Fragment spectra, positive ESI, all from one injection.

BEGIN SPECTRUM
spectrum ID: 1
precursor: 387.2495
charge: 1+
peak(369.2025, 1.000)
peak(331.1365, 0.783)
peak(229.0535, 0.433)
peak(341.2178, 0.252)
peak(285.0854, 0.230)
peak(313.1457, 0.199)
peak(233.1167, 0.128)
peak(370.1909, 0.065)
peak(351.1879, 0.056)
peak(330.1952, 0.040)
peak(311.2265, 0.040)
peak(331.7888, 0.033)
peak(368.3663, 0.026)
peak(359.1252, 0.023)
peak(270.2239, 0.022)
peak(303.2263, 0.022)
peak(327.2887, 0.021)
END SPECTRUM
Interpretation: Tentative composition C24H35O4+. This scan alone may not settle the call. Much of the strong signal is not assigned to this ion. tR 18.9 min.

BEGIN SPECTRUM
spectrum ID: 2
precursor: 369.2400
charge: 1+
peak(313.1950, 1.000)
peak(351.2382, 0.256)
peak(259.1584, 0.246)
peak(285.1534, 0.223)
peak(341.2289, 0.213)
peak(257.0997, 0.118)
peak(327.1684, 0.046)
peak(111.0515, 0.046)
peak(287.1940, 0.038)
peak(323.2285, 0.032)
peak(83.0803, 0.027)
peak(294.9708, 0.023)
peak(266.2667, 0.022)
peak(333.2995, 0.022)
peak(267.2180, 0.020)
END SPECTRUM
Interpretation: The ion is C24H33O3+. This scan alone may not settle the call. tR 19.0 min.

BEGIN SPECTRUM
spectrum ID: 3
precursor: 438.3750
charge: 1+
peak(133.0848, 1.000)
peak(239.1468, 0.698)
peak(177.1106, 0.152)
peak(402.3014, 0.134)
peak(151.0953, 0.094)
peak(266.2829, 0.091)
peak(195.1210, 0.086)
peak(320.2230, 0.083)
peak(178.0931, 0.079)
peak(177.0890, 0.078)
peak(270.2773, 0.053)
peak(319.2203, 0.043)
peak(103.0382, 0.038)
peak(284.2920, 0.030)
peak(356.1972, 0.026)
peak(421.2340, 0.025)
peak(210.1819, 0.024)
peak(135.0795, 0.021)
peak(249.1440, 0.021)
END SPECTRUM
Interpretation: Ion C23H52NO6+, likely [M+NH4]+ of C23H48O6; structure open. Class: Organooxygen compounds. tR 19.0 min.
Candidates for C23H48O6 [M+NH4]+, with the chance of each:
- 2-[2-[2-[2-(2-tridecoxyethoxy)ethoxy]ethoxy]ethoxy]ethanol, CCCCCCCCCCCCCOCCOCCOCCOCCOCCO, p=0.13
- CCCCCCCCCCCC(C)OCCOCCOCCOCCOCCO (in silico), p=0.12
- other, p=0.75
Peak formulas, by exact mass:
- 151.0953 C6H15O4+
- 195.1210 C8H19O5+
- 239.1468 C10H23O6+

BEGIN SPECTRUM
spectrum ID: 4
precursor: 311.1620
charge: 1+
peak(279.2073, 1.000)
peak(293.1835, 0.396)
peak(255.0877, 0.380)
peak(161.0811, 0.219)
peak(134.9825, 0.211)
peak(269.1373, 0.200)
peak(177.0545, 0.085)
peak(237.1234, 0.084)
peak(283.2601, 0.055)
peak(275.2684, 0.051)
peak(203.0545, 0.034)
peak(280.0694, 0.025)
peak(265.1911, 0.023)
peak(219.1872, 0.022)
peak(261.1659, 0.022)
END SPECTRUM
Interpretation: The ion is C20H23O3+. This scan alone may not settle the call. Much of the strong signal is not assigned to this ion. tR 19.2 min.

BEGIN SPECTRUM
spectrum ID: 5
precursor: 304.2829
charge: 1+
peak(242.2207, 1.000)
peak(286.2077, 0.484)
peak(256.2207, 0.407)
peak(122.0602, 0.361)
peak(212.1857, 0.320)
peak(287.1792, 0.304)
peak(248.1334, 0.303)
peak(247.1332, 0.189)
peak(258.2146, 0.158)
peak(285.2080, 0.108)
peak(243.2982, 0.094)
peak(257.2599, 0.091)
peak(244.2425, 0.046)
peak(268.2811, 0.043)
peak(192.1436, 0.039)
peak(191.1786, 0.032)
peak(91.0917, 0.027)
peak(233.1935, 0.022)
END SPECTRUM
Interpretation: Tentative composition C17H38NO3+. This scan alone may not settle the call. Much of the strong signal is not assigned to this ion. tR 19.2 min.

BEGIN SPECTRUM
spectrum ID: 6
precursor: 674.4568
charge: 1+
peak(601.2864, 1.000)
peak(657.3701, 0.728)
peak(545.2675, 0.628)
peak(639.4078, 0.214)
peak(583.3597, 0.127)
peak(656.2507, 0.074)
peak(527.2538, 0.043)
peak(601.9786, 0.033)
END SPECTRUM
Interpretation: Tentative composition C39H64NO8+. This scan alone may not settle the call. Much of the strong signal is not assigned to this ion. tR 19.3 min.

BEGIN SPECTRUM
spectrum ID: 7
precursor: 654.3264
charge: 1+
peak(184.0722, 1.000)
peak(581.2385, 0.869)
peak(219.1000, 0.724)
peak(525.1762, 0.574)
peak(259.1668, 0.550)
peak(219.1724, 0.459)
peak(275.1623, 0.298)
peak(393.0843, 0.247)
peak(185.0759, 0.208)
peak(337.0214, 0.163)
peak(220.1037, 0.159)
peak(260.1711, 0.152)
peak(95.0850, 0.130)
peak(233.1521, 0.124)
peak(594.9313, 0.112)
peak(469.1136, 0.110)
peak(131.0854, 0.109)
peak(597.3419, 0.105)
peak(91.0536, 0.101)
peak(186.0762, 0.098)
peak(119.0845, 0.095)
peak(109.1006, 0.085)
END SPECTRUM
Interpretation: Tentative composition C33H54NO8P2+. This scan alone may not settle the call. tR 19.3 min.
Peak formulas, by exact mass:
- 91.0536 C7H7+
- 95.0850 C7H11+
- 109.1006 C8H13+
- 119.0845 C9H11+
- 131.0854 C10H11+
- 184.0722 C5H15NO4P+
- 219.1000 C13H15O3+
- 219.1724 C15H23O+
- 233.1521 C15H21O2+
- 259.1668 C17H23O2+
- 275.1623 C17H23O3+
- 337.0214 C11H15O8P2+
- 393.0843 C15H23O8P2+
- 469.1136 C21H27O8P2+
- 525.1762 C25H35O8P2+
- 581.2385 C29H43O8P2+ (loss of C4H11N)

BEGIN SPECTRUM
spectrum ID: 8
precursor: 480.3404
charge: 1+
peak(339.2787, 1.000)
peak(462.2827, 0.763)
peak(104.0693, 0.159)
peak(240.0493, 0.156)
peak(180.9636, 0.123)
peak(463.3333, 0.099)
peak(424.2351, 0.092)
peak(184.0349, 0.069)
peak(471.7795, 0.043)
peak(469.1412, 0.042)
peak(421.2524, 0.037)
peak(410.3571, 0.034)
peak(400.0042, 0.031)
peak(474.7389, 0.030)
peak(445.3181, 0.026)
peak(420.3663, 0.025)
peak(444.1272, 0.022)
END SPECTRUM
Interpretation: Tentative composition C24H51NO6P+. tR 19.4 min.
Peak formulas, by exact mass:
- 104.0693 C4H10NO2+
- 184.0349 C4H11NO5P+

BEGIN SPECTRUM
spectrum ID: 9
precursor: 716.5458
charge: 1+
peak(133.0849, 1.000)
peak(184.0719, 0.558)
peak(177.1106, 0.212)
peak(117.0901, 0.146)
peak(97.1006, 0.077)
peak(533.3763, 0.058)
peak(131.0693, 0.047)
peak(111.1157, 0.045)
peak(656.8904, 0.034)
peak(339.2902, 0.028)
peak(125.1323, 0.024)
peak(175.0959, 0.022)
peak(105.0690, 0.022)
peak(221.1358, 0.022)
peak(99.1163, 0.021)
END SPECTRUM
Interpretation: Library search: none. No formula scored well. Small ions: 133.0849 C6H13O3+, 117.0901 C6H13O2+, 97.1006 C7H13+. tR 19.4 min.

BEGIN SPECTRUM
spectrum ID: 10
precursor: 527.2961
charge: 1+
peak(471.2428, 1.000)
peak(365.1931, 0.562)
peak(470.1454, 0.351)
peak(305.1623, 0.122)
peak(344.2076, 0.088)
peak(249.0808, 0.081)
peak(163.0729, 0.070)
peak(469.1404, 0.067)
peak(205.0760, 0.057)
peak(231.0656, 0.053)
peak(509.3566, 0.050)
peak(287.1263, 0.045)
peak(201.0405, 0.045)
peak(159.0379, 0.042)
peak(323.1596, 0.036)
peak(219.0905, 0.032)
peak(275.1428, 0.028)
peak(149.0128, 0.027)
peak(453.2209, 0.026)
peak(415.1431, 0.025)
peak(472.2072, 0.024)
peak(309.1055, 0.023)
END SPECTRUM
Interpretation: Tentative composition C31H43O7+. This scan alone may not settle the call. tR 19.4 min.

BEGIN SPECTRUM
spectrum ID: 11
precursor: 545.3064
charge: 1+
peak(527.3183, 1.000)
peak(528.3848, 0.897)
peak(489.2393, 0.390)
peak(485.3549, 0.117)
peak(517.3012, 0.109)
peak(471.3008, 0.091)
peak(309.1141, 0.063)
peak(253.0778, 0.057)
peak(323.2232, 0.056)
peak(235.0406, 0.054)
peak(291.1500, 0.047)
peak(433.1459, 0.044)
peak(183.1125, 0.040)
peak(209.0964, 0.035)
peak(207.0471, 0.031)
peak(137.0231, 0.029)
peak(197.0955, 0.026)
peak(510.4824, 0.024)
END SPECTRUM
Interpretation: Tentative composition C31H45O8+. This ion alone may not settle the call. Much of the strong signal is not assigned to this ion. tR 19.4 min.

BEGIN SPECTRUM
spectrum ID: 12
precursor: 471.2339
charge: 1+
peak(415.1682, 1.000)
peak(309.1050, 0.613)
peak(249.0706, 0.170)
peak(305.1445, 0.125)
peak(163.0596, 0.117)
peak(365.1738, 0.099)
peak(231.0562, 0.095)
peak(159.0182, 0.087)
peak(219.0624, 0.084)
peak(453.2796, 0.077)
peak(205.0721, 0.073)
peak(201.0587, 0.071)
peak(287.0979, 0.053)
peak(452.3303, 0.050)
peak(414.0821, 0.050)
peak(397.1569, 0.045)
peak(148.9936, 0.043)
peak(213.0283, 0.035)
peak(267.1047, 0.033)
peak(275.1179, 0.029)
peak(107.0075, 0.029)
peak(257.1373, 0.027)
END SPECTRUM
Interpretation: The ion is C27H35O7+. This scan alone may not settle the call. Much of the strong signal is not assigned to this ion. tR 19.4 min.

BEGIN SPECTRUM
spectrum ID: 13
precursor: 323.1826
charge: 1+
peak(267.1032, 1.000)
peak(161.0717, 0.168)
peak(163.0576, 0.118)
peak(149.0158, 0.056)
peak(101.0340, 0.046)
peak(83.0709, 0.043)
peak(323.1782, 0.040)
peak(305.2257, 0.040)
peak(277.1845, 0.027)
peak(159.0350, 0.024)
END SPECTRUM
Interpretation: Tentative composition C18H27O5+. This scan alone may not settle the call. Much of the strong signal is not assigned to this ion. tR 19.5 min.

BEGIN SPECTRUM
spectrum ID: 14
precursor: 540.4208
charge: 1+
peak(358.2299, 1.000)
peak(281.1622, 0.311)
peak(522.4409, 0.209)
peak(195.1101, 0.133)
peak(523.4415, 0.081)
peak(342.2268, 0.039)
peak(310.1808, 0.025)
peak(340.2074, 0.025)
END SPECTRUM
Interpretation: Tentative composition C31H58NO6+. This scan alone may not settle the call. Much of the strong signal is not assigned to this ion. tR 19.5 min.

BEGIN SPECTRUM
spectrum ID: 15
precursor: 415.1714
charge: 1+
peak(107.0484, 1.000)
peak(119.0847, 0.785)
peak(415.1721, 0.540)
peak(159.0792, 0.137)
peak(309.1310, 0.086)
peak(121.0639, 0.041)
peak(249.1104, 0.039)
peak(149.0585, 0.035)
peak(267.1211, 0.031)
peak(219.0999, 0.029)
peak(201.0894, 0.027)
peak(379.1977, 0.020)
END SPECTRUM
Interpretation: The ion is C23H27O7+. This scan alone may not settle the call. tR 19.5 min.
Peak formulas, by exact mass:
- 107.0484 C7H7O+
- 119.0847 C9H11+
- 121.0639 C8H9O+
- 159.0792 C11H11O+
- 309.1310 C16H21O6+
- 415.1721 precursor

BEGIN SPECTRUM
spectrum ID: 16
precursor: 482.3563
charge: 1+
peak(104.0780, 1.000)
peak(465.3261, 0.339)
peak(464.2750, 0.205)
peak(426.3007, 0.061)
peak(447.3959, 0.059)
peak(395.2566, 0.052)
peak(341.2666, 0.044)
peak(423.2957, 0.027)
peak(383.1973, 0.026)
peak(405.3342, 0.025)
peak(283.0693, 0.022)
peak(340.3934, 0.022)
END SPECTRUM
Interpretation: The ion is C24H53NO6P+. This scan alone may not settle the call. Much of the strong signal is not assigned to this ion. tR 19.6 min.

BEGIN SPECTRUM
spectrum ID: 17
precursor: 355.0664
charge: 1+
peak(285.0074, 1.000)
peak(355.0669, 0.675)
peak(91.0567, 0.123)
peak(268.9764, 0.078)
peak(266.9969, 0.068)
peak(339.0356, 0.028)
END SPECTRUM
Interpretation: Reads as siloxane background ion. tR 19.7 min.

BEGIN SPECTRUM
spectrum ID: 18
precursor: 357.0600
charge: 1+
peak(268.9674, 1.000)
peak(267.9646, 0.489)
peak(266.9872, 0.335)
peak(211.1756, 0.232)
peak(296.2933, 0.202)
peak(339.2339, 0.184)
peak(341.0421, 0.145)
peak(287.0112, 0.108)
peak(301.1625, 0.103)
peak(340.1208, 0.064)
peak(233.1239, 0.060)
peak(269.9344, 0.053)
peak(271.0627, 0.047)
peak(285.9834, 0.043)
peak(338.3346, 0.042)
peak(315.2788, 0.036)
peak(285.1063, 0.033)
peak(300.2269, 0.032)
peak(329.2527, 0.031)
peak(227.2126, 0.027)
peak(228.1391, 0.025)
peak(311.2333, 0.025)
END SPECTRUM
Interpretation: Reads as inorganic or metal-containing ion. This scan alone may not settle the call. tR 19.8 min.

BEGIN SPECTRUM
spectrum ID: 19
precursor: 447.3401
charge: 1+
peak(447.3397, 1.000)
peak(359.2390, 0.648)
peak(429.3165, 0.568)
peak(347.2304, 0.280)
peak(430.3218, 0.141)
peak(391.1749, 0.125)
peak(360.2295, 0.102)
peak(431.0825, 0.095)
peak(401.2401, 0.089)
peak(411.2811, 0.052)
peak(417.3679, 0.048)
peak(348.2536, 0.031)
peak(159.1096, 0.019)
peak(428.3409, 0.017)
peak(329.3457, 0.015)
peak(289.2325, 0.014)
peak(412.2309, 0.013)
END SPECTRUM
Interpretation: Tentative composition C26H48NaO4+. This scan alone may not settle the call. Much of the strong signal is not assigned to this ion. tR 19.8 min.

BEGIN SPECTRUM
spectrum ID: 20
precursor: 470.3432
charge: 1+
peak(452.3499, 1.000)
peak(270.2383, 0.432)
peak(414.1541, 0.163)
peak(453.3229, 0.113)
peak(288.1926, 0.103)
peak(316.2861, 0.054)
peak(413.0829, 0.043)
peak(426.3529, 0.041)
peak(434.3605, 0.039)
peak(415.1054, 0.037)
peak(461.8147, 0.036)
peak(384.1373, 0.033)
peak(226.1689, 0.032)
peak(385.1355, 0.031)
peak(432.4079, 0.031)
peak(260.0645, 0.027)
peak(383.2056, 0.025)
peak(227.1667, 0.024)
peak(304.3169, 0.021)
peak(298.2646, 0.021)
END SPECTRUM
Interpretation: Tentative composition C26H48NO6+. tR 19.9 min.

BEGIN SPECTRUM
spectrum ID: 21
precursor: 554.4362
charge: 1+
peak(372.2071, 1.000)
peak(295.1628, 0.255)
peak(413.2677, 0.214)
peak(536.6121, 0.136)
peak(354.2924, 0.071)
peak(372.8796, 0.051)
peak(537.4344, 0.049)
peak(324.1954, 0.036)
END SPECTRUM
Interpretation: The ion is C32H60NO6+. This scan alone may not settle the call. Much of the strong signal is not assigned to this ion. tR 19.9 min.

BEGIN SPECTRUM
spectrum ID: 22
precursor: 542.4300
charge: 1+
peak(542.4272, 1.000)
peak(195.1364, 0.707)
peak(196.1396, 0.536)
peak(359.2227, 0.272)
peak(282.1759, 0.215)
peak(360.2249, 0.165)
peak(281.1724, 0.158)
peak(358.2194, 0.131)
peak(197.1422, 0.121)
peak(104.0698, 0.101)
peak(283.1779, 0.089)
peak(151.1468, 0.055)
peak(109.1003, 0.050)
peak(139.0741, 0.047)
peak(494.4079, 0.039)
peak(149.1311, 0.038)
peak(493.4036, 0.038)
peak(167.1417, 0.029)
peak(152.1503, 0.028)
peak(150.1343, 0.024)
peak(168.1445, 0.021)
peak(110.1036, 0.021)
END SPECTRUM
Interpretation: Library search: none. No formula scored well. Small ions: 151.1468 C11H19+, 149.1311 C11H17+, 109.1003 C8H13+, 104.0698 C4H10NO2+. tR 20.0 min.

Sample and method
Source: Homo sapiens
Instrument: LTQ Orbitrap Velos
Preparation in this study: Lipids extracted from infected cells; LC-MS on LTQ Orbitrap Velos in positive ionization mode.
Treatment: icSARS-CoV infection
Time: 36 h post-infection
Strain: 2B4
Dose: MOI 5
Material: cells
Method: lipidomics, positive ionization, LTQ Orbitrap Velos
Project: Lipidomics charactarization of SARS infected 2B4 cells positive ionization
